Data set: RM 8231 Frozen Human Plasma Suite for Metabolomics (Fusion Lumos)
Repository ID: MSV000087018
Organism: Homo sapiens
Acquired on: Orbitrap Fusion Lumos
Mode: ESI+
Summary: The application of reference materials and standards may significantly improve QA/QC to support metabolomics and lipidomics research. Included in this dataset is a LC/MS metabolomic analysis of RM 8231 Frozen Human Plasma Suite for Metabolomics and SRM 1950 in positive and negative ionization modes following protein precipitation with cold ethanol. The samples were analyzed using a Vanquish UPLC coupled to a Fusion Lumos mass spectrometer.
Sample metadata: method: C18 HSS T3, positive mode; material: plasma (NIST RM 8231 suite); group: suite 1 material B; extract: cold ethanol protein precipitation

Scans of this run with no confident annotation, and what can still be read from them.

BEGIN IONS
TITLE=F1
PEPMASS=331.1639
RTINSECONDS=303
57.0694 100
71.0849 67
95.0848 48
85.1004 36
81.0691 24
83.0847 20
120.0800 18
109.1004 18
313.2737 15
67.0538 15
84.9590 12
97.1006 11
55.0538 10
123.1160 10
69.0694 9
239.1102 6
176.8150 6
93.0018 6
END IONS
[2M+H]+ of C9H11NO2, probably Phenylalanine, NC(Cc1ccccc1)C(=O)O. Another ion of the same compound would help confirm this. Estimated probability 0.78.
Assigned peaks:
- m/z 55.0538 C4H7+
- m/z 57.0694 C4H9+
- m/z 67.0538 C5H7+
- m/z 69.0694 C5H9+
- m/z 71.0849 C5H11+
- m/z 81.0691 C6H9+
- m/z 83.0847 C6H11+
- m/z 85.1004 C6H13+
- m/z 95.0848 C7H11+
- m/z 97.1006 C7H13+
- m/z 109.1004 C8H13+
- m/z 120.0800 C8H10N+ phenylalanine immonium
- m/z 123.1160 C9H15+

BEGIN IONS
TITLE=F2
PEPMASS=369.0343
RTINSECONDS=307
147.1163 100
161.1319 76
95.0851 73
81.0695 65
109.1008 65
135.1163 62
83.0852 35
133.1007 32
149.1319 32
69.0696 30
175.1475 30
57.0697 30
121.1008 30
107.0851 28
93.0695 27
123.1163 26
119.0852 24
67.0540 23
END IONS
Low-mass fragments fit 149.1319 C11H17+, 147.1163 C11H15+, 135.1163 C10H15+, 133.1007 C10H13+, 123.1163 C9H15+, 121.1008 C9H13+, 119.0852 C9H11+, 109.1008 C8H13+, 107.0851 C8H11+, 95.0851 C7H11+, 93.0695 C7H9+, 83.0852 C6H11+, 81.0695 C6H9+, 69.0696 C5H9+, 67.0540 C5H7+, 57.0697 C4H9+.

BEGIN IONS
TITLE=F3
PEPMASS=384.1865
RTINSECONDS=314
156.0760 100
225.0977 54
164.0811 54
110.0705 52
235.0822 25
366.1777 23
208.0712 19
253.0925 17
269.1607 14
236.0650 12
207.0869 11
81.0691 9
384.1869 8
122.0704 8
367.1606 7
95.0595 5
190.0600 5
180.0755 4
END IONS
[M+H]+ of C16H25N5O6; a weak lead is CC(C)CC(NC(=O)C(Cc1cnc[nH]1)NC(=O)C(N)CC(=O)O)C(=O)O or something close to it. Estimated probability 0.51.
Assigned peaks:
- m/z 81.0691 C6H9+
- m/z 95.0595 C5H7N2+
- m/z 110.0705 C5H8N3+
- m/z 122.0704 C6H8N3+
- m/z 156.0760 C6H10N3O2+
- m/z 164.0811 C8H10N3O+
- m/z 180.0755 C8H10N3O2+
- m/z 190.0600 C9H8N3O2+ loss of C7H18N2O4
- m/z 207.0869 C9H11N4O2+ loss of C7H15NO4
- m/z 208.0712 C11H12O4+•
- m/z 225.0977 C11H15NO4+•
- m/z 235.0822 C12H13NO4+•
- m/z 236.0650 C10H10N3O4+ loss of C6H16N2O2
- m/z 253.0925 C12H15NO5+•
- m/z 384.1869 precursor
